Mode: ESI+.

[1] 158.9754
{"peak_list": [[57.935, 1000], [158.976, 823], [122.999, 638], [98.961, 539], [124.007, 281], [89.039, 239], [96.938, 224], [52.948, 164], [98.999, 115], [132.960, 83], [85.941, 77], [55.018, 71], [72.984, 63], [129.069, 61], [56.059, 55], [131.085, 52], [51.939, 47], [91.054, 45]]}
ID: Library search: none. Formula: undetermined. Mass differences fit HCl to 122.999. Small ions: 55.018 C3H3O+.

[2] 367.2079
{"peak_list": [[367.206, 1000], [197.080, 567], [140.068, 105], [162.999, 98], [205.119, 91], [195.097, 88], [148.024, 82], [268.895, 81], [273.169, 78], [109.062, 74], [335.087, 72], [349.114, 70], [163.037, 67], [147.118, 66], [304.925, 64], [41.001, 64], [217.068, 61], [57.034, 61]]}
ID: Tentative composition C18H32NaO6+. Confidence 0.57.
Peak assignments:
  41.001 = C2HO+
  57.034 = C3H5O+
  109.062 = C5H10NaO+
  163.037 = C7H8NaO3+
  195.097 = C9H16NaO3+
  197.080 = C10H13O4+
  205.119 = C11H18NaO2+
  217.068 = C7H14NaO6+
  367.206 = C18H32NaO6+ (precursor)

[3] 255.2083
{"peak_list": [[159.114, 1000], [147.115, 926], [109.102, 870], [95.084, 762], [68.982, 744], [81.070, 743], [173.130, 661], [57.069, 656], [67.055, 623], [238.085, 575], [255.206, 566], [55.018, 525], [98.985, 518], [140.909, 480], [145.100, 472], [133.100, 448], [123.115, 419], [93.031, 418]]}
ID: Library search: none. Formula: undetermined. Small ions: 109.102 C8H13+, 81.070 C6H9+, 67.055 C5H7+, 57.069 C4H9+, 55.018 C3H3O+.

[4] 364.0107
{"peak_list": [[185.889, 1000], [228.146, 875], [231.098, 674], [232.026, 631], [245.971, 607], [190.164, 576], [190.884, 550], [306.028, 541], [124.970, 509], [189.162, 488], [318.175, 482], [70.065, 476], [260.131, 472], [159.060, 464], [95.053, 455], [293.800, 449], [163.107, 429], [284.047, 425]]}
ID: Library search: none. Formula: undetermined. Small ions: 70.065 C4H8N+. Often a marker: 70.065 (proline immonium); isomers are possible.

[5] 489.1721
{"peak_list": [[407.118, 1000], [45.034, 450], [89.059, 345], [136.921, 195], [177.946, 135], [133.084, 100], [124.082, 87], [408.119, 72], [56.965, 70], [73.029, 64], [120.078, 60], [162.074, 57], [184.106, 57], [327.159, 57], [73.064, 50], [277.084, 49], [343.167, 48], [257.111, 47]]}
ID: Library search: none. Formula: undetermined. Small ions: 89.059 C4H9O2+, 73.029 C3H5O2+, 45.034 C2H5O+. Often a marker: 89.059 (polyethylene glycol unit); isomers are possible.

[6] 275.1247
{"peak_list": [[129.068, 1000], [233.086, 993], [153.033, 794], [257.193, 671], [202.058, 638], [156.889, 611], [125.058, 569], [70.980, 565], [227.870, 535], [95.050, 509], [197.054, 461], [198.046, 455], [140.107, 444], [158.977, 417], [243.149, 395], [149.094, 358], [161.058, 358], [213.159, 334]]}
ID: Tentative composition C14H20NaO4+. Much of the strong signal is not assigned to this ion.

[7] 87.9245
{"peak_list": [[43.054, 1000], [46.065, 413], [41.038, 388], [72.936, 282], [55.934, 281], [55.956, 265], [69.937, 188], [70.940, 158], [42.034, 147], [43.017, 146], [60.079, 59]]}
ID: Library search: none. Formula: undetermined.

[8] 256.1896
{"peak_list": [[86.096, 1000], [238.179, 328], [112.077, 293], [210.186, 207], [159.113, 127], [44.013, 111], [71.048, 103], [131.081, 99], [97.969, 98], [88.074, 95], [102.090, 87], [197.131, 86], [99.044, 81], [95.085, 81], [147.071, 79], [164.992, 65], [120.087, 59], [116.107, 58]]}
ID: Likely formula C14H25NO3 ([M+H]+, ion C14H26NO3+). Confidence 0.84.
Peak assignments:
  44.013 = CH2NO+
  71.048 = C4H7O+
  86.096 = C5H12N+
  95.085 = C7H11+
  99.044 = C5H7O2+
  102.090 = C5H12NO+
  116.107 = C6H14NO+
  210.186 = C13H24NO+
  238.179 = C14H24NO2+

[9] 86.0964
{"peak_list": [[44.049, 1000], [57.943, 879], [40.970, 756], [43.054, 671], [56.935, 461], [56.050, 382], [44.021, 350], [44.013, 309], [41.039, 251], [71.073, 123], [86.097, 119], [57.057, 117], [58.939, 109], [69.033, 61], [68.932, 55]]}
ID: Tentative composition C5H12N+.

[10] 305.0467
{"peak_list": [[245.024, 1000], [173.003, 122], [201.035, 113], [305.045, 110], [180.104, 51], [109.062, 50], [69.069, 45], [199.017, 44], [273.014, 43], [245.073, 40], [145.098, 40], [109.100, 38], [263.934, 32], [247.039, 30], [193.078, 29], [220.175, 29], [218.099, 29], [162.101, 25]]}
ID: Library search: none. Formula: undetermined. Mass differences fit C2H4O2 to 245.024, C5H8O4 to 173.003.

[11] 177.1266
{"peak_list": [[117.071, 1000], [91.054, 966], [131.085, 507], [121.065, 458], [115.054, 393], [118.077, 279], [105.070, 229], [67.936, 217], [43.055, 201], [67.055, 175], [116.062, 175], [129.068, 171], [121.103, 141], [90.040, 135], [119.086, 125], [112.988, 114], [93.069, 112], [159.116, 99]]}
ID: The ion is C12H17O+. Confidence 1.00.
Peak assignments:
  43.055 = C3H7+
  91.054 = C7H7+
  93.069 = C7H9+
  105.070 = C8H9+
  115.054 = C9H7+
  119.086 = C9H11+
  121.065 = C8H9O+
  131.085 = C10H11+
  159.116 = C12H15+

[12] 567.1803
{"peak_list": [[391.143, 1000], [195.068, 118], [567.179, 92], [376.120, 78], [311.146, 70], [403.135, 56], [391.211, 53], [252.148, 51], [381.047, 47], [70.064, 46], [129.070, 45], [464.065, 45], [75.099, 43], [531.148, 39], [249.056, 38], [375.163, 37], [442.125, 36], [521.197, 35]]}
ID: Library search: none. Ranked ion formulas (unconfirmed): C25H31N2O13+ (82% of fragment height).

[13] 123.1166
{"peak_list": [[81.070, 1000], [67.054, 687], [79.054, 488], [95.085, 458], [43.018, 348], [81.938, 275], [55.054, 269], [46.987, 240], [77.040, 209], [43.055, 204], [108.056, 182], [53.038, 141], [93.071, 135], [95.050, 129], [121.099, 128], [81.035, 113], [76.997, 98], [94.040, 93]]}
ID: Tentative composition C9H15+. Confidence 0.88.
Peak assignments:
  43.055 = C3H7+
  53.038 = C4H5+
  55.054 = C4H7+
  67.054 = C5H7+
  79.054 = C6H7+
  81.070 = C6H9+
  93.071 = C7H9+
  95.085 = C7H11+

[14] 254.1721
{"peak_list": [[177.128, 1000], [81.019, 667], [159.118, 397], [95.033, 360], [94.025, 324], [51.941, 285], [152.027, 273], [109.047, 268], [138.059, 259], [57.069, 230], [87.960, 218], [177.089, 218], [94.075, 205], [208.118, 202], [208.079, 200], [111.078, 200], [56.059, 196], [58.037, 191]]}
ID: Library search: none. Formula: undetermined. Small ions: 57.069 C4H9+.

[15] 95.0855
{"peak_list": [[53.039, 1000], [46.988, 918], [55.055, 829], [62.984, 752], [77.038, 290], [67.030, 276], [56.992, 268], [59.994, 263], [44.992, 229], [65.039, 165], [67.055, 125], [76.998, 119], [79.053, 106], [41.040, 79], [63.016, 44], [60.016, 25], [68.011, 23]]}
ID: Tentative composition C7H11+. Much of the strong signal is not assigned to this ion.

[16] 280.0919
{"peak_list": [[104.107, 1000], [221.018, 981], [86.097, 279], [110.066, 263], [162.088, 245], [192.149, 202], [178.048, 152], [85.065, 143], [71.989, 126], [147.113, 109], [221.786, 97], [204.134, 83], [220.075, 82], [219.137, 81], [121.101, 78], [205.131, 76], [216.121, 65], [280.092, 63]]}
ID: [M+Na]+ of C8H20NO6P; best candidate, uncertain: Glycero-3-phosphocholine, C[N+](C)(C)CCOP(=O)([O-])OCC(O)CO. Class: Glycerophospholipids. Confidence 0.62.
Peak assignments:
  85.065 = C5H9O+
  86.097 = C5H12N+
  104.107 = C5H14NO+
  221.018 = C5H11NaO6P+
  280.092 = C8H20NNaO6P+ (precursor)
Chance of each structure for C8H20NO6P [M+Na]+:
  Glycero-3-phosphocholine, C[N+](C)(C)CCOP(=O)([O-])OCC(O)CO, p=62%
  beta-glycerylphosphocholine, C[N+](C)(C)CCOP(=O)([O-])OC(CO)CO, p=8%
  other, p=30%

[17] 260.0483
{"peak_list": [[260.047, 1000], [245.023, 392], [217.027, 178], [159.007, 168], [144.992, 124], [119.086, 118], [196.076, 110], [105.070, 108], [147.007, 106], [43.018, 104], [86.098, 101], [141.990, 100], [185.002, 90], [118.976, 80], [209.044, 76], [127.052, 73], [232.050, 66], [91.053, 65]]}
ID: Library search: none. Ranked ion formulas (unconfirmed): C14H11ClNO2+ (67% of fragment height). Small ions: 105.070 C8H9+, 43.018 C2H3O+.

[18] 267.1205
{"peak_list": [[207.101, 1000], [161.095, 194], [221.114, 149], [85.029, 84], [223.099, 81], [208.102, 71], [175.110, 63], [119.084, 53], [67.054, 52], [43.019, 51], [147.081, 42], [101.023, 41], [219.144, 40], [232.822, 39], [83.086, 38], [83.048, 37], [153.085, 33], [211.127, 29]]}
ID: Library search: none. Ranked ion formulas (unconfirmed): C14H19O5+ (62% of fragment height). Mass differences fit CH2O2 to 221.114, C2H4O2 to 207.101. Small ions: 85.029 C4H5O2+, 67.054 C5H7+, 43.019 C2H3O+.

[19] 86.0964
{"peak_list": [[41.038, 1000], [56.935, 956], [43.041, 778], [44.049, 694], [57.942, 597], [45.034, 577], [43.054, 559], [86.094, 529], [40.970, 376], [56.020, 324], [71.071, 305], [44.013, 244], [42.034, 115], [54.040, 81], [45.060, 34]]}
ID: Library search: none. Formula: undetermined. Mass differences fit C3H6 to 44.049, C2H7N to 41.038. Small ions: 44.049 C2H6N+, 43.054 C3H7+, 42.034 C2H4N+, 41.038 C3H5+.

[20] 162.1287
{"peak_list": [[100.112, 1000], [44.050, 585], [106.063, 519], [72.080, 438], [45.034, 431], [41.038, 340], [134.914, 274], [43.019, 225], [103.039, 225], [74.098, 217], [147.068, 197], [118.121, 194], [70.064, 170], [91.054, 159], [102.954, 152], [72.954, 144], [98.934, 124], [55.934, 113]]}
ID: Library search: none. Formula: undetermined. Small ions: 100.112 C6H14N+, 91.054 C7H7+, 72.080 C4H10N+, 44.050 C2H6N+, 41.038 C3H5+. Often a marker: 91.054 (benzyl or tropylium); isomers are possible.

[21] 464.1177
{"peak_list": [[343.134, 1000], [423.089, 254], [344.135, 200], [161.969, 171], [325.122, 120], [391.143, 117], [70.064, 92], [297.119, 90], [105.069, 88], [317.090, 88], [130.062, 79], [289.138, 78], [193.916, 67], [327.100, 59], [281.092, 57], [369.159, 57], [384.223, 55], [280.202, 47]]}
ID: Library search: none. Ranked ion formulas (unconfirmed): C20H28ClKN3O3S+ (96% of fragment height). Small ions: 70.064 C4H8N+.

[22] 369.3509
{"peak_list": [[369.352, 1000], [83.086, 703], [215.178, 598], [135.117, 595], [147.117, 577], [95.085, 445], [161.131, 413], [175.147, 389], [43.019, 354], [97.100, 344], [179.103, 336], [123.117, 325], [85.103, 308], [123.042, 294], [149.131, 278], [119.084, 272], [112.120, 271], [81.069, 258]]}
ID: The ion is C27H45+.

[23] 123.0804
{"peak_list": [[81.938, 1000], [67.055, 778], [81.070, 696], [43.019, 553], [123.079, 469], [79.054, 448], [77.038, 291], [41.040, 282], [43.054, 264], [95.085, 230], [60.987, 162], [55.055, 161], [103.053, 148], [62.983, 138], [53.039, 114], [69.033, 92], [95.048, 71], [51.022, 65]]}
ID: Likely formula C8H10O ([M+H]+, ion C8H11O+). Confidence 0.78.
Peak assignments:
  43.019 = C2H3O+
  43.054 = C3H7+
  51.022 = C4H3+
  53.039 = C4H5+
  55.055 = C4H7+
  67.055 = C5H7+
  69.033 = C4H5O+
  77.038 = C6H5+
  79.054 = C6H7+
  81.070 = C6H9+
  95.048 = C6H7O+
  95.085 = C7H11+
  123.079 = C8H11O+ (precursor)

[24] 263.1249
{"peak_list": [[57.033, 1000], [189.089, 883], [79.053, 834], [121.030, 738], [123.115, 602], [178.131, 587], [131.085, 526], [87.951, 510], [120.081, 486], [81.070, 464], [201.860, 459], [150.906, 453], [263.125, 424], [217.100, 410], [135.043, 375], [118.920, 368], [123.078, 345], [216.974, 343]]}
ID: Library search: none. Formula: undetermined. Small ions: 81.070 C6H9+, 57.033 C3H5O+.

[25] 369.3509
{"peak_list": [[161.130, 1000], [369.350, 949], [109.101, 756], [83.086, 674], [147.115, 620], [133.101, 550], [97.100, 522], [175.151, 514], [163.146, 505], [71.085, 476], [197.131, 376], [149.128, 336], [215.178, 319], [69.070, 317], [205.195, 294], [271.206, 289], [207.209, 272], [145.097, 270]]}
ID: The ion is C27H45+. Confidence 0.96.
Peak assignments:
  69.070 = C5H9+
  71.085 = C5H11+
  83.086 = C6H11+
  97.100 = C7H13+
  109.101 = C8H13+
  133.101 = C10H13+
  147.115 = C11H15+
  205.195 = C15H25+
  207.209 = C15H27+
  215.178 = C16H23+
  369.350 = C27H45+ (precursor)

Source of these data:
Organism: Homo sapiens
MS platform: 6545 Q-TOF LC/MS
Study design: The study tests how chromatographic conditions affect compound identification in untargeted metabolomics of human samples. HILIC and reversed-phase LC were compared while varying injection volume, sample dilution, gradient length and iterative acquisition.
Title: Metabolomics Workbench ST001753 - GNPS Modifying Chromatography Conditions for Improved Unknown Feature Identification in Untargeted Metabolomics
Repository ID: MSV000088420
